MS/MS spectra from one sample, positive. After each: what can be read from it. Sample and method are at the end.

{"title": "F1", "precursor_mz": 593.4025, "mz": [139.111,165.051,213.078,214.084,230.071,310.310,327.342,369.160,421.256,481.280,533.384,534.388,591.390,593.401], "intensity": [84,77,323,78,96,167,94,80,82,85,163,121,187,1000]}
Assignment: C32H58NaO8+; most likely C32H58O8 as [M+Na]+. No structure assigned. tR 607 s.

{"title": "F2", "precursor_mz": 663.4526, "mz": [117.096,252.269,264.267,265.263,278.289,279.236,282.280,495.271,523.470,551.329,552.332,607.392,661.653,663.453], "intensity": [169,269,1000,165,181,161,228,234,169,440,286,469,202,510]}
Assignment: Ion formula C42H64O4P+; adduct and structure open. A better scan would help confirm this. Some main peaks are unassigned, so the spectrum may be mixed. tR 609 s.

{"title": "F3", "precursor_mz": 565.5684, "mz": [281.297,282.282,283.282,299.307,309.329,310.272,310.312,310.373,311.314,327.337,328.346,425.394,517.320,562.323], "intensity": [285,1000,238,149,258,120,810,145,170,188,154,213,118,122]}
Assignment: Best ion formula, uncertain: C36H73N2O2+. tR 611 s.

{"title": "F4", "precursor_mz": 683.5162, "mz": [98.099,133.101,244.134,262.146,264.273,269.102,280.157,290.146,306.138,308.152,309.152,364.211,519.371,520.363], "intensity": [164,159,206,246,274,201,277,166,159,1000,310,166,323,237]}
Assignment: By mass alone: 133.101 C10H13+. tR 617 s.

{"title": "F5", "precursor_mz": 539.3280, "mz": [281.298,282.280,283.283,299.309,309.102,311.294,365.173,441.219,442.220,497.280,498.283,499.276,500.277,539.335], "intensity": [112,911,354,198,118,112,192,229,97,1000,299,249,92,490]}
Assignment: Best ion formula, uncertain: C31H49NaO4P+. Another ion of the same compound would help confirm this. tR 620 s.

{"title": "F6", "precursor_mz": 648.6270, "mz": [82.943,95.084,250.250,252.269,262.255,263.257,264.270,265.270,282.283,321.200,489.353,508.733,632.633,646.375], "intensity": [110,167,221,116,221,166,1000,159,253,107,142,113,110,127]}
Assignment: Likely the lipid Cer 42:2;O2 (C42H81NO3, [M+H]+). tR 622 s.

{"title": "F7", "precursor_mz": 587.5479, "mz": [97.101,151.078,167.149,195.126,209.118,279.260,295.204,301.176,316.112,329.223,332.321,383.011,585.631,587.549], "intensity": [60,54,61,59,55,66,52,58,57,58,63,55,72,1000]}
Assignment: Ion formula C36H72N2NaO2+; adduct and structure open. Another ion of the same compound would help confirm this. tR 623 s.

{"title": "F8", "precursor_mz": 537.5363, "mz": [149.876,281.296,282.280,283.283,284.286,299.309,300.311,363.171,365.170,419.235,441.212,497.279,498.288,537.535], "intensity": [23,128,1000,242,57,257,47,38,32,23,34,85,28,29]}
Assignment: [M+H]+ of C34H68N2O2; a weak lead is N-[2-(hexadecanoylamino)ethyl]hexadecanamide, CCCCCCCCCCCCCCCC(=O)NCCNC(=O)CCCCCCCCCCCCCCC or something close to it. A better scan would help confirm this. tR 626 s.
Ranked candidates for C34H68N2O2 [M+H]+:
  N-[2-(hexadecanoylamino)ethyl]hexadecanamide, CCCCCCCCCCCCCCCC(=O)NCCNC(=O)CCCCCCCCCCCCCCC, p=0.56
  2-hexyl-N-[2-(2-hexyldecanoylamino)ethyl]decanamide, CCCCCCCCC(CCCCCC)C(=O)NCCNC(=O)C(CCCCCC)CCCCCCCC, p=0.03
  not listed, p=0.41
Fragment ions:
  281.296: C18H37N2+
  282.280: C18H36NO+
  537.535: C34H69N2O2+ precursor

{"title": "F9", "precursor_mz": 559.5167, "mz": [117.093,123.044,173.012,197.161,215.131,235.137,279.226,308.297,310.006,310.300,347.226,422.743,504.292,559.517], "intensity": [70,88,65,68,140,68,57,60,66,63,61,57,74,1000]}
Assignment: Best ion formula, uncertain: C34H68N2NaO2+. Another ion of the same compound would help confirm this. tR 626 s.

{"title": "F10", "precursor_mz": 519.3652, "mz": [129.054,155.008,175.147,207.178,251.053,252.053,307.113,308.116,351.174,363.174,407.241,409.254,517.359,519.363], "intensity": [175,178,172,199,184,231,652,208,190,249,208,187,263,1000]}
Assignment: Unknown. tR 626 s.

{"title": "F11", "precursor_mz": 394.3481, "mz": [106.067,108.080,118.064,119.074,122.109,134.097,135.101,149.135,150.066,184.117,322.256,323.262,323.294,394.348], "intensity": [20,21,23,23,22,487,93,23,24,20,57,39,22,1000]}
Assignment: [M+H]+ of C28H43N, probably DODPA, CC(C)(C)CC(C)(C)c1ccc(Nc2ccc(C(C)(C)CC(C)(C)C)cc2)cc1. tR 633 s.
Ranked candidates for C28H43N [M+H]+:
  DODPA, CC(C)(C)CC(C)(C)c1ccc(Nc2ccc(C(C)(C)CC(C)(C)C)cc2)cc1, p=0.73
  not listed, p=0.27
Fragment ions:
  108.080: C7H10N+
  134.097: C9H12N+
  322.256: C23H32N+ (piece *C(C)(C)c1ccc(Nc2ccc(C(C)(C)CC(C)(C)C)cc2)cc1)
  394.348: C28H44N+ precursor

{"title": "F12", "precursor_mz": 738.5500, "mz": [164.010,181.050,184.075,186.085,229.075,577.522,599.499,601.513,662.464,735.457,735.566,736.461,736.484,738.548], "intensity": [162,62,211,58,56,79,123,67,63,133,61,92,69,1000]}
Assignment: Unknown. tR 637 s.

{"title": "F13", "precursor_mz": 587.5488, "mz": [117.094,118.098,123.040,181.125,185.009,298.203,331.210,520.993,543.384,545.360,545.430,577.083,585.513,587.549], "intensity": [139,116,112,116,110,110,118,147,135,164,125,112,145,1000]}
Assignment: Best ion formula, uncertain: C36H72N2NaO2+. Another ion of the same compound would help confirm this. Some main peaks are unassigned, so the spectrum may be mixed. tR 647 s.

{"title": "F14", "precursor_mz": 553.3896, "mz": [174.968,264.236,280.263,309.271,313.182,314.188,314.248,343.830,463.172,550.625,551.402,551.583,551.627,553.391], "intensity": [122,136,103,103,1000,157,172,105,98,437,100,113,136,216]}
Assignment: [M+Na]+ of C33H54O5; a weak lead is vitamin e succinate, Cc1c(C)c2c(c(C)c1OC(=O)CCC(=O)O)CCC(C)(CCCC(C)CCCC(C)CCCC(C)C)O2 or something close to it. A better scan would help confirm this. tR 652 s.
Ranked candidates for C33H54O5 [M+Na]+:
  vitamin e succinate, Cc1c(C)c2c(c(C)c1OC(=O)CCC(=O)O)CCC(C)(CCCC(C)CCCC(C)CCCC(C)C)O2, p=0.53
  not listed, p=0.47
Fragment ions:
  313.182: C20H25O3+
  553.391: C33H54NaO5+ precursor

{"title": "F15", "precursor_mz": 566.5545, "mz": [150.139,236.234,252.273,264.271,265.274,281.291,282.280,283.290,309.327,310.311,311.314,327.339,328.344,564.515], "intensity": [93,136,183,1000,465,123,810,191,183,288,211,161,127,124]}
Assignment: A weak lead: Cer 36:1;O2, C36H71NO3, [M+H]+. A better scan would help confirm this. tR 662 s.
Fragment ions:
  264.271: C18H34N+
  282.280: C18H36NO+
  310.311: C20H40NO+

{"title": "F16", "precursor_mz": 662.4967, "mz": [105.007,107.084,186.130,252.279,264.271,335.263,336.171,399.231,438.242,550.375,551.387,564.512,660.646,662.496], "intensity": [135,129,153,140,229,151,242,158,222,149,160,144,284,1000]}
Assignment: Best ion formula, uncertain: C37H69NNaO7+. Another ion of the same compound would help confirm this. tR 663 s.

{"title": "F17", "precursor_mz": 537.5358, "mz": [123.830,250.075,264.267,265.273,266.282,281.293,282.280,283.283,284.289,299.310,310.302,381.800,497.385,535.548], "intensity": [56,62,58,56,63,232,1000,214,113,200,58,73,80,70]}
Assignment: C34H69N2O2+; most likely C34H68N2O2 as [M+H]+. No structure assigned. Likely class: Fatty Acyls. tR 664 s.
Ranked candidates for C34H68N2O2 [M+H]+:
  N-[2-(hexadecanoylamino)ethyl]hexadecanamide, CCCCCCCCCCCCCCCC(=O)NCCNC(=O)CCCCCCCCCCCCCCC, p=0.38
  2-hexyl-N-[2-(2-hexyldecanoylamino)ethyl]decanamide, CCCCCCCCC(CCCCCC)C(=O)NCCNC(=O)C(CCCCCC)CCCCCCCC, p=0.03
  not listed, p=0.59
Fragment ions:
  264.267: C18H34N+
  266.282: C18H36N+
  281.293: C18H37N2+
  282.280: C18H36NO+

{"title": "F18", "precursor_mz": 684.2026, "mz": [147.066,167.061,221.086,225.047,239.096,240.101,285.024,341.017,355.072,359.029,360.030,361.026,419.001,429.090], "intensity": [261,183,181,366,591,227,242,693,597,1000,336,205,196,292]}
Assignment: Likely siloxane background ion. A better scan would help confirm this. tR 668 s.

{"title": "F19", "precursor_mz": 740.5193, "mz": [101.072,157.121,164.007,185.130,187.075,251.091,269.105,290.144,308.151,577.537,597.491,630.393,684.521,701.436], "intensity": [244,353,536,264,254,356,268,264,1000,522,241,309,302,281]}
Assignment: Best ion formula, uncertain: C39H76NNaO8P+. Likely class: Glycerophospholipids. A better scan would help confirm this. tR 669 s.
Fragment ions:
  157.121: C9H17O2+
  164.007: C2H8NNaO4P+

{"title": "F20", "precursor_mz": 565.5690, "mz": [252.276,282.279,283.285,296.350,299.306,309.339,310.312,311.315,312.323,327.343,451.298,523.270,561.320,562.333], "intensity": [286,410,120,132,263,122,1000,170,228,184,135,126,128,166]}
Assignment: Best ion formula, uncertain: C36H73N2O2+. A better scan would help confirm this. Some main peaks are unassigned, so the spectrum may be mixed. tR 677 s.

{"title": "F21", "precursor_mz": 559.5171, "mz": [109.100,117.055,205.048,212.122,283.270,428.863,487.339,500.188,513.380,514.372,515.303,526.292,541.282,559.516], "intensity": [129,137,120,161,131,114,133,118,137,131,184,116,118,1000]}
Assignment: Best ion formula, uncertain: C34H68N2NaO2+. Another ion of the same compound would help confirm this. tR 680 s.

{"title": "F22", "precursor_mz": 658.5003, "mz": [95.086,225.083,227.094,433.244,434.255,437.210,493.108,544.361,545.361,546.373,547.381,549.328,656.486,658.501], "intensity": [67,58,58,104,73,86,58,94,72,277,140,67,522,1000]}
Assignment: Best ion formula, uncertain: C38H69NNaO6+. Another ion of the same compound would help confirm this. tR 681 s.
Fragment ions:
  95.086: C7H11+
  434.255: C22H37NNaO6+
  544.361: C30H51NNaO6+
  546.373: C30H53NNaO6+
  658.501: C38H69NNaO6+ precursor

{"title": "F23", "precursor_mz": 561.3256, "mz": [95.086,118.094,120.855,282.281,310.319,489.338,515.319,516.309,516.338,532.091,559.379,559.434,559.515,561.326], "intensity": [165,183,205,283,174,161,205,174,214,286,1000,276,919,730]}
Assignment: Neutral losses: CH2O2 to 515.319. By mass alone: 95.086 C7H11+. tR 688 s.

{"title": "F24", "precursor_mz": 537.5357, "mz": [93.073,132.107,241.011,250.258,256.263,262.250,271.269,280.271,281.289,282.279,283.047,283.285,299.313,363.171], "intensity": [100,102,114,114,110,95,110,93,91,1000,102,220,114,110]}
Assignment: Best ion formula, uncertain: C34H69N2O2+. tR 698 s.
Ranked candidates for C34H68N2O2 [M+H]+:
  N-[2-(hexadecanoylamino)ethyl]hexadecanamide, CCCCCCCCCCCCCCCC(=O)NCCNC(=O)CCCCCCCCCCCCCCC, p=0.38
  2-hexyl-N-[2-(2-hexyldecanoylamino)ethyl]decanamide, CCCCCCCCC(CCCCCC)C(=O)NCCNC(=O)C(CCCCCC)CCCCCCCC, p=0.03
  not listed, p=0.59
Fragment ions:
  256.263: C16H34NO+
  282.279: C18H36NO+

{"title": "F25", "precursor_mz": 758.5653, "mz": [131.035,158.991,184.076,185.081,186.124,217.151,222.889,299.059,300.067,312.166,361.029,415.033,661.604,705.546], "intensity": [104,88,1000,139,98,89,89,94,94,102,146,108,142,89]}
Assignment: A weak lead: PC 34:2, C42H80NO8P, [M+H]+. tR 702 s.
Fragment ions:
  131.035: C5H7O4+
  184.076: C12H10NO+
  705.546: C39H78O8P+

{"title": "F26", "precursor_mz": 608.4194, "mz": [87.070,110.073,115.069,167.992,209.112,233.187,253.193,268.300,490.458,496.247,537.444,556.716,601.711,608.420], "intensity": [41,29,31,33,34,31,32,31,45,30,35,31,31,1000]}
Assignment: Best ion formula, uncertain: C38H55N3NaO2+. Another ion of the same compound would help confirm this. tR 703 s.

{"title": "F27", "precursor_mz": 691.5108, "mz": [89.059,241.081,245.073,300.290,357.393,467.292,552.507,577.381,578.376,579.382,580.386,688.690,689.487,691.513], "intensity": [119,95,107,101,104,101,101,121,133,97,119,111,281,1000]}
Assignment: Best ion formula, uncertain: C39H72NaO8+. Another ion of the same compound would help confirm this. tR 737 s.

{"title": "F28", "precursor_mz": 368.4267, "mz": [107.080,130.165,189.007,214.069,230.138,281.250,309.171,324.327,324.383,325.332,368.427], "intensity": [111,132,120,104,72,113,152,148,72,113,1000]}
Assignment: Best ion formula, uncertain: C25H54N+. A better scan would help confirm this. tR 748 s.

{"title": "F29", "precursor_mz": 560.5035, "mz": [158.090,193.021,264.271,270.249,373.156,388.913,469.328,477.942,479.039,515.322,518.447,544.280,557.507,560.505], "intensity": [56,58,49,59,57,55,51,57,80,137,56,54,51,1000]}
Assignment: Ion formula C34H67NNaO3+; adduct and structure open. Another ion of the same compound would help confirm this. tR 754 s.

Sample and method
Study organism: Homo sapiens
Acquired on: maXis
Study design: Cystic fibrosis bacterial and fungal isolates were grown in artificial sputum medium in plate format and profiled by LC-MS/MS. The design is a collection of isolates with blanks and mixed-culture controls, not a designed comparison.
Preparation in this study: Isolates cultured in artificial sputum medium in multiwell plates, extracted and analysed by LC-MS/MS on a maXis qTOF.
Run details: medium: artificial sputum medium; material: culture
Project: CF Strains ASM Media
